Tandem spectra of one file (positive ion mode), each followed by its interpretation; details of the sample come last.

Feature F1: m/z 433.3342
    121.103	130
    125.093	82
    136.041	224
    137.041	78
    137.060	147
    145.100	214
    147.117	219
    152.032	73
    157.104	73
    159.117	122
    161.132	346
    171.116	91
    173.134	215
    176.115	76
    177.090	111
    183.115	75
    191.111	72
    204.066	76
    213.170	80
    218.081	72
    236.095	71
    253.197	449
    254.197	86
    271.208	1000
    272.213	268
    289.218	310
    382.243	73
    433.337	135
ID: Ion C27H45O4+, likely [M+H]+ of C27H44O4; structure open. (p = 0.89). Observed at 9.9 min.
Ranked candidates for C27H44O4 [M+H]+: Gitogenin, CC1CCC2(OC1)OC1CC3C4CCC5CC(O)C(O)CC5(C)C4CCC3(C)C1C2C 0.39 | Rockogenin, CC1CCC2(OC1)OC1CC3C4CCC5CC(O)CCC5(C)C4CC(O)C3(C)C1C2C 0.07 | Chlorogenin, CC1CCC2(OC1)OC1CC3C4CC(O)C5CC(O)CCC5(C)C4CCC3(C)C1C2C 0.05 | 5beta-spirostan-1beta,3alpha-diol, CC1CCC2(OC1)OC1CC3C4CCC5CC(O)CC(O)C5(C)C4CCC3(C)C1C2C 0.04 | other 0.45

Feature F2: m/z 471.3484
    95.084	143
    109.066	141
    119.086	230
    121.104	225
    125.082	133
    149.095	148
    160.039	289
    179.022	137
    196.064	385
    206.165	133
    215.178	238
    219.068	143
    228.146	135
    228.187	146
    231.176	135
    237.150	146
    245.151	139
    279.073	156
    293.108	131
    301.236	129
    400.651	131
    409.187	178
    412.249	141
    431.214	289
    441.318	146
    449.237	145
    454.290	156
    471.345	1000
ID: Ion formula C30H47O4+; adduct and structure open. This scan alone may not settle the call. Much of the strong signal is not assigned to this ion. Observed at 10.1 min.

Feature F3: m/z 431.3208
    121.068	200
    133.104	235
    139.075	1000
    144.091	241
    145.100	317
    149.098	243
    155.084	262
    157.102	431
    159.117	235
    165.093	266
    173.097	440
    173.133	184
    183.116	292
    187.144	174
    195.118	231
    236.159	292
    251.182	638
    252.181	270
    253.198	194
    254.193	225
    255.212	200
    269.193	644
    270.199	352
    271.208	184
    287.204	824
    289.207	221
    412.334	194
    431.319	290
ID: Best ion formula, uncertain: C27H43O4+. This scan alone may not settle the call. (p = 0.87). Observed at 9.7 min.

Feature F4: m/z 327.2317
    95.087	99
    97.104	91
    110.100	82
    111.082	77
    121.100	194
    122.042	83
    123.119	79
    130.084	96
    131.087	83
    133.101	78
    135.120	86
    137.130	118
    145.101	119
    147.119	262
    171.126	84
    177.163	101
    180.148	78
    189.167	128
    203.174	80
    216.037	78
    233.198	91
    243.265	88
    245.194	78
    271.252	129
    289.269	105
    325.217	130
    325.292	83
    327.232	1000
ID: Best ion formula, uncertain: C20H32NaO2+. This scan alone may not settle the call. Observed at 9.8 min.

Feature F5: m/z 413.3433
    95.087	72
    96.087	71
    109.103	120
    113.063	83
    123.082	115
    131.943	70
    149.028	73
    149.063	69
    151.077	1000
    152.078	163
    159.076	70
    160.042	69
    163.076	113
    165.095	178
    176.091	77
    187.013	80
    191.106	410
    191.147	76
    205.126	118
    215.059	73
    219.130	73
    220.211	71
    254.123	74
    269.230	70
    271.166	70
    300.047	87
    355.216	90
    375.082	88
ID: Ion C28H45O2+, likely [M+H]+ of C28H44O2; structure open. Class: Prenol lipids. This scan alone may not settle the call. (p = 0.75). Observed at 10.1 min.
Ranked candidates for C28H44O2 [M+H]+: CC(C)=CCCC(C)CCCC(C)=CCCC1(C)CCc2cc(O)c(C)c(C)c2O1 0.28 | CC(=CCCC1(C)CCc2c(C)c(O)cc(C)c2O1)CCC=C(C)CCCC(C)C 0.16 | C=CC(C(C)CCC=C(C)CCCC(C)C)C1(C)CCc2c(C)c(O)cc(C)c2O1 0.03 | other 0.53

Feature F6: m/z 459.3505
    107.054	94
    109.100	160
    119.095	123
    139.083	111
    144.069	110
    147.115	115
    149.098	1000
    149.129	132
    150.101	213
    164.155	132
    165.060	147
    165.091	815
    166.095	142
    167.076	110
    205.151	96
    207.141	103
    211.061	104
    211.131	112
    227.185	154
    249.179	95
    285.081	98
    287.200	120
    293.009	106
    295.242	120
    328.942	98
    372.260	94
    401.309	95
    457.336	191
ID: Best ion formula, uncertain: C29H47O4+. This scan alone may not settle the call. (p = 0.84). Observed at 9.8 min.

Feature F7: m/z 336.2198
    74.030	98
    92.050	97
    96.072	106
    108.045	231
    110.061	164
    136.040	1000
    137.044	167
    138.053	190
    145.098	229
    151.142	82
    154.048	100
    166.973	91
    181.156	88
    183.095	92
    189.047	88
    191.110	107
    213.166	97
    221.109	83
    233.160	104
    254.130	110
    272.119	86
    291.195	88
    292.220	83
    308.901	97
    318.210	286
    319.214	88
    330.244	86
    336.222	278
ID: Ion C19H30NO4+, likely [M+H]+ of C19H29NO4; structure open. This scan alone may not settle the call. (p = 0.79). Observed at 10.0 min.
Ranked candidates for C19H29NO4 [M+H]+: 5-(dodecanoylamino)-2-hydroxybenzoic acid, CCCCCCCCCCCC(=O)Nc1ccc(O)c(C(=O)O)c1 0.45 | other 0.55

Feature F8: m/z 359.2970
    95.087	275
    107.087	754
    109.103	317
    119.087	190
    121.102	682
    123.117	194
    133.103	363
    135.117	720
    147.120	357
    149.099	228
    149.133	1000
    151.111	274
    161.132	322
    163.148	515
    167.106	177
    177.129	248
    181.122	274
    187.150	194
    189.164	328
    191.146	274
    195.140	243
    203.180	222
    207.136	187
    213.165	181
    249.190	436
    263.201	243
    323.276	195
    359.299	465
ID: Peaks explained: 149.133 C11H17+, 135.117 C10H15+, 107.087 C8H11+. [M+H-H2O]+ of C24H40O3; best candidate, uncertain: Lithocholic acid, CC(CCC(=O)O)C1CCC2C3CCC4CC(O)CCC4(C)C3CCC12C. Class: Steroids and steroid derivatives. (p = 0.58). Observed at 9.8 min.
Ranked candidates for C24H40O3 [M+H-H2O]+: Lithocholic acid, CC(CCC(=O)O)C1CCC2C3CCC4CC(O)CCC4(C)C3CCC12C 0.58 | CC(CCC(=O)O)C1CCC2C3CCC4CCCC(O)C4(C)C3CCC12C 0.04 | 7alpha-Hydroxy-5beta-cholan-24-oic Acid, CC(CCC(=O)O)C1CCC2C3C(O)CC4CCCCC4(C)C3CCC12C 0.03 | other 0.35

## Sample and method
Sample origin: Homo sapiens
Acquired on: maXis
Study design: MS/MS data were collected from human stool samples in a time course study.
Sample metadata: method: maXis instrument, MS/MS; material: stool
Project: Human Stool Study from Human Stool
